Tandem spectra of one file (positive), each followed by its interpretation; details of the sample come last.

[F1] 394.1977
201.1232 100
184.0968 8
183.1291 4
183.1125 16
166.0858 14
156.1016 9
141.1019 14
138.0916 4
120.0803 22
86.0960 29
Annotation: Tentatively Asp-Ile-Phe, CCC(C)C(NC(=O)C(N)CC(=O)O)C(=O)NC(Cc1ccccc1)C(=O)O or a related isomer (C19H27N3O6, [M+H]+). Likely class: Polypeptides. Confidence 0.52. Observed at 564 s.
Chance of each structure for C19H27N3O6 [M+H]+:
Asp-Ile-Phe, CCC(C)C(NC(=O)C(N)CC(=O)O)C(=O)NC(Cc1ccccc1)C(=O)O, p=52%
Asp-Leu-Phe, CC(C)CC(NC(=O)C(N)CC(=O)O)C(=O)NC(Cc1ccccc1)C(=O)O, p=7%
other, p=41%
Peak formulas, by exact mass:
201.1232: C9H17N2O3+
184.0968: C9H14NO3+
183.1125: C9H15N2O2+
166.0858: C9H12NO2+
156.1016: C8H14NO2+
141.1019: C7H13N2O+
120.0803: C8H10N+
86.0960: C5H12N+

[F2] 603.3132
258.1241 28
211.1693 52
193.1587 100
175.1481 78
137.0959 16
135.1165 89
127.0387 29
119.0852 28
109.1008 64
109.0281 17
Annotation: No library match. No confident formula. Fragments with one fitting formula: 137.0959 C9H13O+, 135.1165 C10H15+, 127.0387 C6H7O3+, 119.0852 C9H11+, 109.1008 C8H13+, 109.0281 C6H5O2+. Observed at 565 s.

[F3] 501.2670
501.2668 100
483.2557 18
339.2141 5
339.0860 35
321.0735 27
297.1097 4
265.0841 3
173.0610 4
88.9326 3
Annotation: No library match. No confident formula. Neutral losses: H2O to 483.2557, C6H10O5 to 339.2141. Observed at 565 s.

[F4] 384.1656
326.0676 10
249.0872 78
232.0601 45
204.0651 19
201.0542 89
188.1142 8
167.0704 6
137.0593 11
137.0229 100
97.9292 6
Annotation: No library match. No confident formula. Fragments with one fitting formula: 137.0593 C8H9O2+. Observed at 575 s.

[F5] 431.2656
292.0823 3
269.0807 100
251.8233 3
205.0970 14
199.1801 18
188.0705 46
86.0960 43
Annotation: Best ion formula, uncertain: C23H35N4O4+. Confidence 0.76. Observed at 592 s.
Peak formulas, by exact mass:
205.0970: C11H13N2O2+
199.1801: C11H23N2O+
188.0705: C11H10NO2+
86.0960: C5H12N+

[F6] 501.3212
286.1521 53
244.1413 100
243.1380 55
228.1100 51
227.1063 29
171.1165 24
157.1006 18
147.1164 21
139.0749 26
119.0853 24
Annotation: Best ion formula, uncertain: C30H45O6+. Confidence 0.79. Observed at 606 s.
Peak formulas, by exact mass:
243.1380: C16H19O2+
227.1063: C15H15O2+
171.1165: C13H15+
157.1006: C12H13+
147.1164: C11H15+
139.0749: C8H11O2+
119.0853: C9H11+

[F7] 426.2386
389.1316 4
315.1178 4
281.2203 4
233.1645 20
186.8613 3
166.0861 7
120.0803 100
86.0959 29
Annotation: Tentatively Leu-Phe-Phe, CC(C)CC(N)C(=O)NC(Cc1ccccc1)C(=O)NC(Cc1ccccc1)C(=O)O or a related isomer (C24H31N3O4, [M+H]+). Likely class: Polypeptides. Confidence 0.53. Observed at 612 s.
Chance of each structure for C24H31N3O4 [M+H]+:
Phe-Leu-Phe, CC(C)CC(NC(=O)C(N)Cc1ccccc1)C(=O)NC(Cc1ccccc1)C(=O)O, p=25%
Leu-Phe-Phe, CC(C)CC(N)C(=O)NC(Cc1ccccc1)C(=O)NC(Cc1ccccc1)C(=O)O, p=14%
Phe-Phe-Leu, CC(C)CC(NC(=O)C(Cc1ccccc1)NC(=O)C(N)Cc1ccccc1)C(=O)O, p=4%
Phe-Ile-Phe, CCC(C)C(NC(=O)C(N)Cc1ccccc1)C(=O)NC(Cc1ccccc1)C(=O)O, p=3%
other, p=54%
Peak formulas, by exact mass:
233.1645: C14H21N2O+
166.0861: C9H12NO2+
120.0803: C8H10N+
86.0959: C5H12N+

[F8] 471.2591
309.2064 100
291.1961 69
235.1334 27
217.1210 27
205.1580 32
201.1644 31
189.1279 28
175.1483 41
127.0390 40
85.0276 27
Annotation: Best ion formula, uncertain: C24H39O9+. Observed at 618 s.

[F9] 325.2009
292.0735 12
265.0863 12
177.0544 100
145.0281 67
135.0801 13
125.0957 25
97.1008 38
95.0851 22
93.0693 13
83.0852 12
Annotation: Best ion formula, uncertain: C18H29O5+. Confidence 0.61. Observed at 625 s.
Chance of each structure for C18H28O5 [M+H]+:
Hymeglusin, CC(=CC(=O)O)C=C(C)CC(C)CCCCC1OC(=O)C1CO, p=20%
other, p=80%
Peak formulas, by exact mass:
177.0544: C10H9O3+
145.0281: C9H5O2+
135.0801: C9H11O+
125.0957: C8H13O+
97.1008: C7H13+
95.0851: C7H11+
93.0693: C7H9+
83.0852: C6H11+

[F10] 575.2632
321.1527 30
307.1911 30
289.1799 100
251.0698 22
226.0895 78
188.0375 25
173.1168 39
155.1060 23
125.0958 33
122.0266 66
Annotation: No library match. No confident formula. Fragments with one fitting formula: 173.1168 C9H17O3+, 155.1060 C9H15O2+, 125.0958 C8H13O+. Observed at 627 s.

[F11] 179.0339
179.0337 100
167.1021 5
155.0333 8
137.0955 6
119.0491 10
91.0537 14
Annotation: C9H7O4+; most likely C9H6O4 as [M+H]+. No structure assigned. Confidence 0.80. Observed at 630 s.
Peak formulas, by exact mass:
179.0337: precursor
91.0537: C7H7+ (loss of C2O4)

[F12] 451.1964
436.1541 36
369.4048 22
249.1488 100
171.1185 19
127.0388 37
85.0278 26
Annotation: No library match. No confident formula. Fragments with one fitting formula: 127.0388 C6H7O3+, 85.0278 C4H5O2+. Observed at 676 s.

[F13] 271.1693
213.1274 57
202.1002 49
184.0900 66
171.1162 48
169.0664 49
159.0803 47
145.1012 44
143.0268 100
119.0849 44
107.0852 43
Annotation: Best ion formula, uncertain: C18H23O2+. Confidence 0.87. Observed at 686 s.
Peak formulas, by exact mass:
213.1274: C15H17O+ (loss of C3H6O)
171.1162: C13H15+
159.0803: C11H11O+
145.1012: C11H13+
119.0849: C9H11+
107.0852: C8H11+

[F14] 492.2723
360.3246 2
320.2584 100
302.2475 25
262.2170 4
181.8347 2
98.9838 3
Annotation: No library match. Candidate ion formulas, none certain: C25H43KNO6+ (score 0.15, explains 84%). Observed at 756 s.

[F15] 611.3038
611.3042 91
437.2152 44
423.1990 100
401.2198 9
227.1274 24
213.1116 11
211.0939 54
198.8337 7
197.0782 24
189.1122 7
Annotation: Best ion formula, uncertain: C29H48NaO12+. Observed at 808 s.
Peak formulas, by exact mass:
611.3042: precursor
437.2152: C23H33O8+
423.1990: C22H31O8+
227.1274: C12H19O4+
213.1116: C11H17O4+
211.0939: C9H16NaO4+
197.0782: C8H14NaO4+
189.1122: C9H17O4+

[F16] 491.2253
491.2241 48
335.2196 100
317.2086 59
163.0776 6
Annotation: Best ion formula, uncertain: C24H36NaO9+. Another ion of the same compound would help confirm this. Observed at 844 s.

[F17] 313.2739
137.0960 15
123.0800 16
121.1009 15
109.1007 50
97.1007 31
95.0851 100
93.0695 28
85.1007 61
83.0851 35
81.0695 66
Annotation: A weak lead: MG 16:0, C19H38O4, [M+H-H2O]+. Confidence 0.52. Observed at 902 s.
Peak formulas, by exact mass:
137.0960: C9H13O+
123.0800: C8H11O+
121.1009: C9H13+
109.1007: C8H13+
97.1007: C7H13+
95.0851: C7H11+
93.0695: C7H9+
85.1007: C6H13+
83.0851: C6H11+
81.0695: C6H9+

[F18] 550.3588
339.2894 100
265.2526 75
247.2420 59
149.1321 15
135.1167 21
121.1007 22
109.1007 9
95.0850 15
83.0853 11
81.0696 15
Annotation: C27H52NO10+; most likely C27H48O10 as [M+NH4]+. No structure assigned. Confidence 0.98. Observed at 994 s.
Chance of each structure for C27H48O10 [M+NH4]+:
CCCCCCCCC=CCCCCCCCC(=O)OCC(O)COC1OC(C(=O)O)C(O)C(O)C1O (in silico), p=6%
CCCCCCCCC=CCCCCCCCC(=O)OCC(CO)OC1OC(C(=O)O)C(O)C(O)C1O (in silico), p=6%
other, p=88%
Peak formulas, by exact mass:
265.2526: C18H33O+
247.2420: C18H31+
149.1321: C11H17+
135.1167: C10H15+
121.1007: C9H13+
109.1007: C8H13+
95.0850: C7H11+
83.0853: C6H11+
81.0696: C6H9+

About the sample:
Organism or sample type: Sorghum bicolor
MS platform: Orbitrap Fusion
Study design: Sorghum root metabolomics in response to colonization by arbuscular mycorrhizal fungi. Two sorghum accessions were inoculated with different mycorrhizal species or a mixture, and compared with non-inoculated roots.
Preparation in this study: Roots ground under dry ice, methanol-chloroform-water extraction, polar phase concentrated 5x; Acquity HSS T3 UPLC, water/acetonitrile with formic acid, Orbitrap Fusion, positive ESI, data-dependent HCD MS2.
Material: root
Strain: accession PI29
Method: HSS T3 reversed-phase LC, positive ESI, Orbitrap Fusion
Title: Sorghum Root Metabolomics
Repository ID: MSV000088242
